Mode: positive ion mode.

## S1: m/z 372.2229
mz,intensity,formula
73.047,38,
86.097,39,C5H12N+
111.044,12,C6H7O2+
128.118,68,C6H14N3+
156.114,7,C7H14N3O+
200.092,22,C9H14NO4+ (C7H16N4O lost)
285.010,18,
286.008,7,
344.230,17,C15H30N5O4+ (CO lost)
372.223,100,C16H30N5O5+ (precursor)
Result: Ion formula probably C16H30N5O5+. Elutes at 4.0 min.

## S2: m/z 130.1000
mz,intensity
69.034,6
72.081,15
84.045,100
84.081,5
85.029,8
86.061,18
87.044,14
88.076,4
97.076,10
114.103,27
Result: Fragments with one fitting formula: 87.044 C4H7O2+, 72.081 C4H10N+, 69.034 C4H5O+. No confident formula. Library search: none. Elutes at 2.0 min.

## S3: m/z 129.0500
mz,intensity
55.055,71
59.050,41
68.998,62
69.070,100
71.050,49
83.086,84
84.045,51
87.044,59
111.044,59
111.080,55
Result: Fragments with one fitting formula: 69.070 C5H9+. No confident formula. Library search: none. Elutes at 2.7 min.

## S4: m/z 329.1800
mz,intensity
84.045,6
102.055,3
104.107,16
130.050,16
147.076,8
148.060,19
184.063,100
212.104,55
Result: Fragments with one fitting formula: 147.076 C5H11N2O3+, 130.050 C5H8NO3+, 104.107 C5H14NO+, 84.045 C4H6NO+. No confident formula. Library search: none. Elutes at 1.6 min.

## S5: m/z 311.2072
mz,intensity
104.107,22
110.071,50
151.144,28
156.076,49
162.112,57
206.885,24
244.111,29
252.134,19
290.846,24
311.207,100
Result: Neutral losses: C3H9N to 252.134. Fragments with one fitting formula: 156.076 C6H10N3O2+, 110.071 C5H8N3+, 104.107 C5H14NO+. Tentative formulas, best first: C15H27N4O3+ (60% of fragment height). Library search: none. Elutes at 1.4 min.

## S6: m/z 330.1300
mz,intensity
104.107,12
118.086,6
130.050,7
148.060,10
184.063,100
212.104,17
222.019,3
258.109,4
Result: Fragments with one fitting formula: 130.050 C5H8NO3+, 118.086 C5H12NO2+, 104.107 C5H14NO+. No confident formula. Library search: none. Elutes at 1.6 min.

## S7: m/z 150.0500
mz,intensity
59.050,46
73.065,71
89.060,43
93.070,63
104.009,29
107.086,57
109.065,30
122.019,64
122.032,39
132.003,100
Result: Neutral losses: C2H4 to 122.019, C2H6O to 104.009. No confident formula. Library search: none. Elutes at 3.4 min.

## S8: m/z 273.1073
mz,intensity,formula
97.029,5,C5H5O2+ (C6H12N2O4 lost)
98.984,29,
100.076,9,C5H10NO+ (C6H7NO5 lost)
111.044,100,C6H7O2+ (C5H10N2O4 lost)
128.071,73,C6H10NO2+ (C5H7NO4 lost)
129.055,13,C6H9O3+ (C5H8N2O3 lost)
170.914,9,
224.961,11,
226.939,7,
255.096,14,
Result: C11H17N2O6+; most likely C11H16N2O6 as [M+H]+. No structure assigned. Class: Carboxylic acids and derivatives. Elutes at 2.6 min.

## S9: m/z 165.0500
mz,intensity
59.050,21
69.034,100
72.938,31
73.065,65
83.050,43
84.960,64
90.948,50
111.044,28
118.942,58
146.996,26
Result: No confident formula. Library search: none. Elutes at 3.4 min.

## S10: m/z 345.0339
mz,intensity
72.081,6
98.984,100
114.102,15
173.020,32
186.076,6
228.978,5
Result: Fragments with one fitting formula: 114.102 C5H12N3+, 72.081 C4H10N+. No confident formula. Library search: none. Elutes at 2.4 min.

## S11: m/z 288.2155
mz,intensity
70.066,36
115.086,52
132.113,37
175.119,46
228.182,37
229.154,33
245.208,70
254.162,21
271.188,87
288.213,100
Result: Fragments with one fitting formula: 70.066 C4H8N+. No confident formula. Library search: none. Elutes at 1.4 min.

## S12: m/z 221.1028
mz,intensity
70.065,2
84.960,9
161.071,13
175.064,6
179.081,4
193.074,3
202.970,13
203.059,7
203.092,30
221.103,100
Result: Neutral losses: H2O to 203.092. Fragments with one fitting formula: 70.065 C4H8N+. No confident formula. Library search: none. Elutes at 1.3 min.

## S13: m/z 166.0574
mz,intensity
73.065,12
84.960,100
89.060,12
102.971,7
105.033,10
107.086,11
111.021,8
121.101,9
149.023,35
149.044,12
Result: Ion formula probably C9H9O3+. The selected precursor is its M+1 isotope peak. Elutes at 3.9 min.

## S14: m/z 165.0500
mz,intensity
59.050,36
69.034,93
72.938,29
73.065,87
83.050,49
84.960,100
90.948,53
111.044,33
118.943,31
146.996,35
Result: No confident formula. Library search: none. Elutes at 3.9 min.

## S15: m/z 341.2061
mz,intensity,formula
69.034,52,C4H5O+
104.107,28,C5H14NO+
118.086,26,C5H12NO2+
134.045,21,C4H8NO4+
184.063,77,C11H8N2O+•
205.068,27,
207.044,23,
224.128,100,C12H18NO3+ (C5H11NO2 lost)
225.005,59,
225.055,27,
Result: Ion formula probably C17H29N2O5+. Elutes at 1.9 min.

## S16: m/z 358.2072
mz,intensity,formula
72.081,31,C4H10N+
114.103,95,C5H12N3+
184.063,41,C11H8N2O+•
200.091,34,C9H14NO4+ (C6H14N4O lost)
244.213,7,C11H26N5O+ (C4H2O4 lost)
299.159,16,
316.186,7,C14H26N3O5+ (CH2N2 lost)
330.212,12,
341.180,6,C15H25N4O5+ (NH3 lost)
358.207,100,C15H28N5O5+ (precursor)
Result: Likely CC(C)CC(NC(=O)C1OC1C(=O)O)C(=O)NCCCCNC(=N)N or a close isomer (C15H27N5O5, [M+H]+). Class: Epoxides. Elutes at 1.7 min.
Possible structures for C15H27N5O5 [M+H]+ (probability): 80% CC(C)CC(NC(=O)C1OC1C(=O)O)C(=O)NCCCCNC(=N)N; 3% CCC(C)C(NC(=O)C1OC1C(=O)O)C(=O)NCCCCNC(=N)N (in silico); 17% none of these

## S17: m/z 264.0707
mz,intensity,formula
69.034,71,C4H5O+ (C5H9NO7 lost)
83.050,21,C5H7O+ (C4H7NO7 lost)
84.045,28,C4H6NO+ (C5H8O7 lost)
85.029,11,C4H5O2+ (C5H9NO6 lost)
98.984,100,
129.055,20,C6H9O3+ (C3H5NO5 lost)
130.050,43,C5H8NO3+ (C4H6O5 lost)
147.065,21,C6H11O4+ (C3H3NO4 lost)
173.021,54,
182.045,44,C8H8NO4+ (CH6O4 lost)
Result: C9H14NO8+; most likely C9H13NO8 as [M+H]+. No structure assigned. Class: Carboxylic acids and derivatives. A better scan would help confirm this. Elutes at 2.3 min.

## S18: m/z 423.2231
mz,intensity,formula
72.081,87,C4H10N+
104.107,27,C5H14NO+
136.076,16,C8H10NO+
184.063,83,C11H8N2O+•
212.104,58,C11H16O4+•
250.071,25,C12H12NO5+ (C8H19N3O lost)
258.109,17,C10H16N3O5+ (C10H15NO lost)
335.122,100,C16H19N2O6+ (C4H12N2 lost)
352.149,17,C16H22N3O6+ (C4H9N lost)
406.197,61,C20H28N3O6+ (NH3 lost)
Result: C20H31N4O6+; most likely C20H30N4O6 as [M+H]+. No structure assigned. Class: Carboxylic acids and derivatives. Elutes at 1.8 min.
Possible structures for C20H30N4O6 [M+H]+ (probability): 12% TMC-52A, NCCCCNCCCNC(=O)C(Cc1ccc(O)cc1)NC(=O)C1OC1C(=O)O; 11% NCCCCN(CCCN)C(=O)C(Cc1ccc(O)cc1)NC(=O)C1OC1C(=O)O; 8% TMC-52B, NCCCNCCCCNC(=O)C(Cc1ccc(O)cc1)NC(=O)C1OC1C(=O)O; 69% none of these

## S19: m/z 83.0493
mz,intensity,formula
51.480,2,
55.055,35,C4H7+ (CO lost)
56.050,4,
83.050,100,C5H7O+ (precursor)
Result: C5H7O+; most likely C5H8O2 as [M+H-H2O]+. No structure assigned. A better scan would help confirm this. Elutes at 2.5 min.
Possible structures for C5H8O2 [M+H-H2O]+ (probability): 12% 3,3-Dimethylacrylic acid, CC(C)=CC(=O)O; 4% Tiglic acid, CC=C(C)C(=O)O; 84% none of these

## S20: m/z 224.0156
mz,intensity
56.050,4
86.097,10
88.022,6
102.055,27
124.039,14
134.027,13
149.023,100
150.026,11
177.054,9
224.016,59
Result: Fragments with one fitting formula: 124.039 C6H6NO2+. No confident formula. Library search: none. Elutes at 1.5 min.

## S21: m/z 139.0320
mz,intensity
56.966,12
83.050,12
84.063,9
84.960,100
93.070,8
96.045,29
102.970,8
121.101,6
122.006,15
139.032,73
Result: Neutral losses: NH3 to 122.006. No confident formula. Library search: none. Elutes at 1.4 min.

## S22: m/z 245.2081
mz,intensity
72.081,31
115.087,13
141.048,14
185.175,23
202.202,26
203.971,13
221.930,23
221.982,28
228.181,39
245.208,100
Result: Neutral losses: NH3 to 228.181, HNCO to 202.202. No confident formula. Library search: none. Elutes at 1.2 min.

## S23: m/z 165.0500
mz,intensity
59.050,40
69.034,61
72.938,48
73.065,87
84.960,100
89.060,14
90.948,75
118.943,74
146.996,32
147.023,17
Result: No confident formula. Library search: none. Elutes at 4.5 min.

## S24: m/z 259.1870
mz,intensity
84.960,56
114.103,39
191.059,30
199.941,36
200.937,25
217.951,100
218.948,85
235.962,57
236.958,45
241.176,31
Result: Ion formula probably C10H23N6O2+. A better scan would help confirm this. Some main peaks are unassigned, so the spectrum may be mixed. Elutes at 1.2 min.

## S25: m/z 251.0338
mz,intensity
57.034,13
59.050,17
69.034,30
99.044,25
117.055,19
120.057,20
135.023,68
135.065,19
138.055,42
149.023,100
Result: Fragments with one fitting formula: 117.055 C5H9O3+, 99.044 C5H7O2+, 69.034 C4H5O+, 59.050 C3H7O+. No confident formula. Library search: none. Elutes at 2.1 min.

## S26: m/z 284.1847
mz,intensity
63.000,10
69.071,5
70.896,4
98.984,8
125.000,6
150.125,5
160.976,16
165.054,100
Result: Ion formula probably C15H26NO4+. Some main peaks are unassigned, so the spectrum may be mixed. Elutes at 4.7 min.

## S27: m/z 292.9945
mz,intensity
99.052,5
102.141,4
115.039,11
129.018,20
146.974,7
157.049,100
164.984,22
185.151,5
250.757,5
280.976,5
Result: Fragments with one fitting formula: 115.039 C5H7O3+. Tentative formulas, best first: C7H12NaO7P2+ (66% of fragment height). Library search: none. Elutes at 3.1 min.

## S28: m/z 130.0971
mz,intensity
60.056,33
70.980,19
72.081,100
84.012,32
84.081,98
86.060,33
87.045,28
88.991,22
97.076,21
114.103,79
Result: Composition C5H12N3O+; not identified further. Possibly formed in the source. Elutes at 1.2 min.

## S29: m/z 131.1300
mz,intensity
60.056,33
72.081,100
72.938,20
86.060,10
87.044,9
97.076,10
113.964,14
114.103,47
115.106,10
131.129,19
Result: Fragments with one fitting formula: 114.103 C5H12N3+, 72.081 C4H10N+. No confident formula. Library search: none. Elutes at 1.3 min.

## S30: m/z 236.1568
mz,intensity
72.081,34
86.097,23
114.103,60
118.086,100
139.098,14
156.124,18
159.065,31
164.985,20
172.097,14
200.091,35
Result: No confident formula. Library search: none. Elutes at 2.2 min.

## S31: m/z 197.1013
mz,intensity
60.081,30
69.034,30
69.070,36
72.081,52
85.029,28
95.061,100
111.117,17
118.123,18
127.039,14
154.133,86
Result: Ion formula probably C7H17O6+. Some main peaks are unassigned, so the spectrum may be mixed. Elutes at 1.7 min.

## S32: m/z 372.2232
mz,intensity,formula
73.047,34,
86.097,46,C5H12N+
91.058,16,
111.044,7,C6H7O2+
128.118,75,C6H14N3+
200.091,27,C9H14NO4+ (C7H16N4O lost)
268.977,11,
285.010,14,
344.228,13,C15H30N5O4+ (CO lost)
372.223,100,C16H30N5O5+ (precursor)
Result: Ion formula probably C16H30N5O5+. Elutes at 4.9 min.

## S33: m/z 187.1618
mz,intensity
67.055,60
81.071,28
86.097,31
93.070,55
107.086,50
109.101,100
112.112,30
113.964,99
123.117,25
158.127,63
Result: No confident formula. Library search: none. Elutes at 2.4 min.

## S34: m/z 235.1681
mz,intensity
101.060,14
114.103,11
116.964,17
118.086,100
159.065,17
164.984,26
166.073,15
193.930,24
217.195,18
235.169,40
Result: Ion formula probably C15H23O2+. A better scan would help confirm this. Some main peaks are unassigned, so the spectrum may be mixed. Elutes at 2.3 min.

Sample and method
The study covers: Bacteria, Fungi
MS platform: Q Exactive Plus
Preparation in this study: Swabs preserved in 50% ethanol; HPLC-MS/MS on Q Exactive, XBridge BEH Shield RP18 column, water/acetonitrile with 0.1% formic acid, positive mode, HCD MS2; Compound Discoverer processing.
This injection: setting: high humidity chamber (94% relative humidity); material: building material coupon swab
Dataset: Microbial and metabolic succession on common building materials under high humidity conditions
Tags: metabolomics, built environment
